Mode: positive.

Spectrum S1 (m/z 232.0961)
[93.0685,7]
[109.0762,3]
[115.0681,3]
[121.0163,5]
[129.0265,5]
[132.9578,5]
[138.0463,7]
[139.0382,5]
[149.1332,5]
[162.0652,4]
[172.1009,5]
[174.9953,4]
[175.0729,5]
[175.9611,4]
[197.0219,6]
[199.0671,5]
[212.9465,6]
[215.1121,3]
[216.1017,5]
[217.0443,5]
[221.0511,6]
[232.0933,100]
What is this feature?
Composition C13H14NO3+; not identified further. A better scan would help confirm this. Elutes at 2.3 min.

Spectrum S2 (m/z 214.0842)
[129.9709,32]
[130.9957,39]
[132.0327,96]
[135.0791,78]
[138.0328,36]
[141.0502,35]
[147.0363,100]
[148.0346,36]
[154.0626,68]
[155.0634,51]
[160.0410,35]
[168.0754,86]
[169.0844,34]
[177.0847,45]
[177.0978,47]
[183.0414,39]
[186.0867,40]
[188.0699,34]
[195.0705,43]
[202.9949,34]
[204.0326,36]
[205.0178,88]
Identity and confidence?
Composition C13H12NO2+; not identified further. A better scan would help confirm this. Elutes at 2.6 min.

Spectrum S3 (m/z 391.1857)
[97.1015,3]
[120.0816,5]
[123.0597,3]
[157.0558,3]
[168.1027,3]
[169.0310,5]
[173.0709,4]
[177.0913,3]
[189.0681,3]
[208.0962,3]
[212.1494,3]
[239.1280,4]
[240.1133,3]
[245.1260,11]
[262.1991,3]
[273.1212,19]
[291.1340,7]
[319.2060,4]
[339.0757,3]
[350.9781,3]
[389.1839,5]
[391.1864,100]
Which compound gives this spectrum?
Losses from the precursor: C6H10O4 to 245.1260. Fragments with one fitting formula: 97.1015 C7H13+. Elutes at 2.8 min.

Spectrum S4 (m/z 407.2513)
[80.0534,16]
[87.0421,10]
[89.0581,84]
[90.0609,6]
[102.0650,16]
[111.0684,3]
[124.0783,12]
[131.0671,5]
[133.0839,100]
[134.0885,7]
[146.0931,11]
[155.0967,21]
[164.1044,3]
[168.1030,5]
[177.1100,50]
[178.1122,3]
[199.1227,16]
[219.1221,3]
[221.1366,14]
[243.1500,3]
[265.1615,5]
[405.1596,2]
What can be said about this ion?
Fragments with one fitting formula: 89.0581 C4H9O2+, 87.0421 C4H7O2+. Possible markers: 89.0581 (polyethylene glycol unit). Elutes at 3.4 min.

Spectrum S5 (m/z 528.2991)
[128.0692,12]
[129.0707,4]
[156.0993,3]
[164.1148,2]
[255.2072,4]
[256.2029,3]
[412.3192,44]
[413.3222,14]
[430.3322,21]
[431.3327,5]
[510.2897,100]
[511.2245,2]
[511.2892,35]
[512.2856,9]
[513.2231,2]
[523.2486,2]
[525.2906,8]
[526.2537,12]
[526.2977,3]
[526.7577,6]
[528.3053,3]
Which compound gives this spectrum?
C27H46NO7S+; most likely C27H45NO7S as [M+H]+. No structure assigned. Elutes at 3.2 min.

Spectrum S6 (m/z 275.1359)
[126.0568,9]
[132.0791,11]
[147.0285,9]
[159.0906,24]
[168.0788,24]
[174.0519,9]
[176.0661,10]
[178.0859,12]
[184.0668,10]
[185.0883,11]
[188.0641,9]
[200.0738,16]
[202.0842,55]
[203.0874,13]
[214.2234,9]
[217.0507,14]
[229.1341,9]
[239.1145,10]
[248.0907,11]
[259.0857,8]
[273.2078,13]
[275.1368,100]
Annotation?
Best ion formula, uncertain: C15H19N2O3+. A better scan would help confirm this. Elutes at 2.7 min.

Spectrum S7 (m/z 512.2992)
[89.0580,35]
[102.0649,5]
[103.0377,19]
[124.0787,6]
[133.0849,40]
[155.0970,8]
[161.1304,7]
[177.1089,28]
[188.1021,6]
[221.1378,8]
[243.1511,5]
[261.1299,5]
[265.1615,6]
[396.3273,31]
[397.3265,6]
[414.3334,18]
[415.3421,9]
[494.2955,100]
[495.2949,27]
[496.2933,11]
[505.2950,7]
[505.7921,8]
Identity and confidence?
Fragments with one fitting formula: 103.0377 C4H7O3+, 89.0580 C4H9O2+. Possible markers: 89.0580 (polyethylene glycol unit). Elutes at 3.6 min.

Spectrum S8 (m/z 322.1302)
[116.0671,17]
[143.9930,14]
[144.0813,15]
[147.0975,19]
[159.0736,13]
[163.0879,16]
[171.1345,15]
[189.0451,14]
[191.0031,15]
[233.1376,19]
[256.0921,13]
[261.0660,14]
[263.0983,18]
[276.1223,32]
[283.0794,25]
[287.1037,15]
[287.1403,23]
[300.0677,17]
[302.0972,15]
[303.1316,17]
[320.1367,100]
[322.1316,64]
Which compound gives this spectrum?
Composition C17H16N5O2+; not identified further. A better scan would help confirm this. Elutes at 2.4 min.

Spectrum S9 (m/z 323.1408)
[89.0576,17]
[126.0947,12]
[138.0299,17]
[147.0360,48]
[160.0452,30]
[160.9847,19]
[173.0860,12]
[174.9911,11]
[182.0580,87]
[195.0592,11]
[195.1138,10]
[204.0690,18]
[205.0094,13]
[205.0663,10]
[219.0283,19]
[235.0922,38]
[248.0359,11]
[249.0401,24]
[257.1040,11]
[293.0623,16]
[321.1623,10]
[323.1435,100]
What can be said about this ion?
Fragments with one fitting formula: 89.0576 C4H9O2+. Possible markers: 89.0576 (polyethylene glycol unit). Elutes at 3.1 min.

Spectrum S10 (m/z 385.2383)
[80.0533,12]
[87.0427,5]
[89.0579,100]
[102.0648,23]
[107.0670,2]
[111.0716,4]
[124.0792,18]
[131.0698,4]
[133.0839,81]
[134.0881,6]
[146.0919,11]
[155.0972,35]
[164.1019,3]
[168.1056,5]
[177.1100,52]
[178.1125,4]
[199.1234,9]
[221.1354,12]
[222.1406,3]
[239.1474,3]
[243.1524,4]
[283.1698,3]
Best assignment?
Fragments with one fitting formula: 89.0579 C4H9O2+, 87.0427 C4H7O2+. Possible markers: 89.0579 (polyethylene glycol unit). Elutes at 3.3 min.

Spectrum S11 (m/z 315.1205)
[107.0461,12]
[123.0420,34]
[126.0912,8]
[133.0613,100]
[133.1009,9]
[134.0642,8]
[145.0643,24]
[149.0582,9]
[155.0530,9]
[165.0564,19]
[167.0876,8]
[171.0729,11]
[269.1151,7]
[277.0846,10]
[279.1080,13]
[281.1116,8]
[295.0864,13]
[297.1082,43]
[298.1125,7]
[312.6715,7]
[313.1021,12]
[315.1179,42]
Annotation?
C18H19O5+; most likely C18H18O5 as [M+H]+. No structure assigned. Some main peaks are unassigned, so the spectrum may be mixed. Elutes at 3.5 min.

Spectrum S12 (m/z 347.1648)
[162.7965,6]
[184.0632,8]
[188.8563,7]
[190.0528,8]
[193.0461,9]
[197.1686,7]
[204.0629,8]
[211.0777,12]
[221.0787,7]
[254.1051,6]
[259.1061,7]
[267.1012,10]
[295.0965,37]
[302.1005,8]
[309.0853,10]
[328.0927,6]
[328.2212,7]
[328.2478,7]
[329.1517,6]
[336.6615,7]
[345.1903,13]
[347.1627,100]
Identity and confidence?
Losses from the precursor: H2O to 329.1517. Elutes at 3.2 min.

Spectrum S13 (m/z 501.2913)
[87.0421,22] = C4H7O2+
[89.0579,82] = C4H9O2+
[103.0363,19]
[103.0738,6] = C5H11O2+
[111.0699,8]
[117.0916,7]
[133.0842,100] = C6H13O3+
[134.0923,9]
[144.0758,10]
[147.0611,19]
[155.0975,16]
[175.0954,8] = C8H15O4+
[177.1102,63] = C8H17O4+
[191.0872,8]
[199.1214,14]
[221.1374,30] = C10H21O5+
[243.1453,8]
[353.2185,10]
[477.5716,6]
[494.3039,8]
[494.7967,7]
[498.2577,11]
Annotation?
Best ion formula, uncertain: C22H45O12+. A better scan would help confirm this. Elutes at 3.6 min.

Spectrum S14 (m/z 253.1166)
[80.0515,6]
[89.0625,7]
[102.0676,6]
[121.0629,7] = C8H9O+ (C4H8N2O3 lost)
[132.0764,5]
[139.1241,7]
[147.0909,39] = C9H11N2+ (C3H6O4 lost)
[148.0984,7]
[161.1059,36] = C10H13N2+ (C2H4O4 lost)
[164.1060,11] = C10H14NO+ (C2H3NO3 lost)
[165.0752,6]
[166.1177,5]
[167.0755,7]
[184.0918,10]
[189.0986,8] = C11H13N2O+ (CH2O2 + H2O lost)
[207.1091,22] = C11H15N2O2+ (CH2O2 lost)
[210.9473,5]
[217.0942,18] = C12H13N2O2+ (2 H2O lost)
[220.0958,6]
[235.1080,88]
[236.1134,11]
[253.1168,100] = C12H17N2O4+ precursor
Which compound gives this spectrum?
Best ion formula, uncertain: C12H17N2O4+. Elutes at 2.9 min.
Possible structures for C12H16N2O4 [M+H]+ (probability): 32% 3-ethyl-2,5-pyrazinedipropanoic acid, CCc1nc(CCC(=O)O)cnc1CCC(=O)O; 68% none of these

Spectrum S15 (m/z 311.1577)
[83.0483,3] = C5H7O+
[112.0382,9] = C5H6NO2+ (C10H17NO3 lost)
[118.0719,3]
[146.0981,3]
[147.0917,6] = C9H11N2+ (C6H12O5 lost)
[163.0977,3]
[175.0834,4] = C10H11N2O+ (C5H12O4 lost)
[190.0872,3]
[193.0930,17]
[199.0529,3]
[208.0725,3] = C14H10NO+ (CH13NO4 lost)
[209.1322,8]
[210.1077,4]
[211.1047,9] = C10H15N2O3+ (C5H8O2 lost)
[229.0741,3]
[233.1634,3] = C14H21N2O+ (CH2O4 lost)
[260.0919,4]
[278.0973,3]
[293.1491,10] = C15H21N2O4+ (H2O lost)
[294.1410,3]
[309.1773,28]
[311.1590,100] = C15H23N2O5+ precursor
Which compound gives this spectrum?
Best ion formula, uncertain: C15H23N2O5+. Another ion of the same compound would help confirm this. Elutes at 2.6 min.

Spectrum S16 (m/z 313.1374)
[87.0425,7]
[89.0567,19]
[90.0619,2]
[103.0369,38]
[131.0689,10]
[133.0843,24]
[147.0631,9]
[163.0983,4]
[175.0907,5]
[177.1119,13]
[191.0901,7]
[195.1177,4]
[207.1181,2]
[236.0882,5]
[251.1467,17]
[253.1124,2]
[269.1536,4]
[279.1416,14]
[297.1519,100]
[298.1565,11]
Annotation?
Fragments with one fitting formula: 103.0369 C4H7O3+, 87.0425 C4H7O2+. Elutes at 2.4 min.

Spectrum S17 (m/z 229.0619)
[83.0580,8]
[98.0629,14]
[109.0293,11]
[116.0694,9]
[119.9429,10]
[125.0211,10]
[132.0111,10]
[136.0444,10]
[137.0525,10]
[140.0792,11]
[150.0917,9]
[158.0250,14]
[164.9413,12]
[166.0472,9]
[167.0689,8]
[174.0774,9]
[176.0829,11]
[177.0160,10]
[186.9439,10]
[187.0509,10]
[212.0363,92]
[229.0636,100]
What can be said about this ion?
Tentative formulas, best first: C9H13N2O3S+ (45% of fragment height). Losses from the precursor: C2H2O to 187.0509. Fragments with one fitting formula: 116.0694 C5H10NO2+. Elutes at 2.5 min.

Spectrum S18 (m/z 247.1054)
[85.0640,8] = C5H9O+ (C8H6N2O2 lost)
[130.0616,9]
[132.0771,12]
[151.0848,10] = C8H11N2O+ (C5H4O2 lost)
[154.0453,10]
[156.0795,68] = C11H10N+ (C2H5NO3 lost)
[157.0831,16]
[160.0738,10] = C10H10NO+ (C3H5NO2 lost)
[167.0712,8]
[170.0585,14] = C11H8NO+ (C2H7NO2 lost)
[174.0898,32] = C11H12NO+ (C2H3NO2 lost)
[175.0959,9]
[184.0749,8] = C12H10NO+ (CH5NO2 lost)
[188.0706,16] = C11H10NO2+ (C2H5NO lost)
[193.1191,15]
[201.1026,18]
[202.0825,10] = C12H12NO2+ (CH3NO lost)
[229.1000,11]
[229.1431,13]
[230.0778,45] = C13H12NO3+ (NH3 lost)
[235.9585,13]
[247.1072,100]
Identity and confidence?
Best ion formula, uncertain: C13H15N2O3+. Elutes at 2.3 min.

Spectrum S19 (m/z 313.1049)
[119.0465,8] = C8H7O+ (C10H10O4 lost)
[121.0271,12] = C7H5O2+ (C11H12O3 lost)
[173.0556,10]
[176.0931,10]
[179.0868,12]
[183.0738,13]
[188.1440,8]
[193.1059,9]
[211.0760,34]
[212.1044,10]
[221.0892,11]
[233.1055,10]
[247.0752,28] = C17H11O2+ (CH6O3 lost)
[249.0884,12] = C17H13O2+ (CH2O2 + H2O lost)
[253.0827,48] = C16H13O3+ (C2H4O2 lost)
[254.0884,14]
[260.1057,9]
[267.1062,13]
[277.0858,24] = C18H13O3+ (2 H2O lost)
[278.0806,12]
[295.0954,100] = C18H15O4+ (H2O lost)
[296.0978,26]
Annotation?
C18H17O5+; most likely C18H16O5 as [M+H]+. No structure assigned. Elutes at 3.2 min.

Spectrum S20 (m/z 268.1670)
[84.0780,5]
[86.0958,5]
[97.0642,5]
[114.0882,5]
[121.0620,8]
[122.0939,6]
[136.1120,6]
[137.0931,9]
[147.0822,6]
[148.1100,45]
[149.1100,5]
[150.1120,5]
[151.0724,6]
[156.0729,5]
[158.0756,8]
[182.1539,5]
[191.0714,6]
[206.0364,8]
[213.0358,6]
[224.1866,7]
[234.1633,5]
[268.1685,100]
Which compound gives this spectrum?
Tentative formulas, best first: C18H22NO+ (45% of fragment height); C11H27NO4P+ (45% of fragment height). Fragments with one fitting formula: 136.1120 C9H14N+, 86.0958 C5H12N+. Elutes at 3.1 min.

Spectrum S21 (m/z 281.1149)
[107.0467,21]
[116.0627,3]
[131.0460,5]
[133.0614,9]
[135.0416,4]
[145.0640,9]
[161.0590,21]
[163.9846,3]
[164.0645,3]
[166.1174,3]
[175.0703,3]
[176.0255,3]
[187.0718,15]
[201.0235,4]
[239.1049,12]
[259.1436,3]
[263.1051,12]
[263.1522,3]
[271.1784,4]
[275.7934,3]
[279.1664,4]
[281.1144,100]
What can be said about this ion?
Losses from the precursor: C2H2O to 239.1049. Elutes at 3.3 min.

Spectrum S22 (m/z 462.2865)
[87.0424,6] = C4H7O2+
[89.0579,100] = C4H9O2+
[90.0612,6]
[131.0688,3]
[133.0839,98] = C6H13O3+
[134.0872,15]
[175.0948,3]
[177.1101,38] = C8H17O4+
[178.1138,10]
[221.1351,9] = C10H21O5+
[222.1393,3]
[265.1631,3]
[283.1732,2]
[309.1894,3]
[371.2257,4]
[415.2531,4] = C18H39O10+ (CH5NO lost)
[416.2526,3]
[459.2793,35]
[460.2819,30]
Identity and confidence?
C19H44NO11+; most likely C19H40O11 as [M+NH4]+. No structure assigned. A better scan would help confirm this. Elutes at 2.9 min.
Possible structures for C19H40O11 [M+NH4]+ (probability): 23% OCCOCCOCCOCCOCCOCCOCCOCCOCCOCO; 3% COC(O)COCCOCCOCCOCCOCCOCCOCCOCCO; 74% none of these

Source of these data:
Organism: Homo sapiens
MS platform: maXis impact HD
Study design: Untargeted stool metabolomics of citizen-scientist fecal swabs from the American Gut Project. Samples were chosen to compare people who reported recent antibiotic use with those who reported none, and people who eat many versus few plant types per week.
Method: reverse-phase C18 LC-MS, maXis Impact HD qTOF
Material: stool (fecal swab)
Extract: 90% ethanol-water
Title: American Gut Phase 1 - Metabolomics
Keywords: human, stool, fecal, metabolome
Accession: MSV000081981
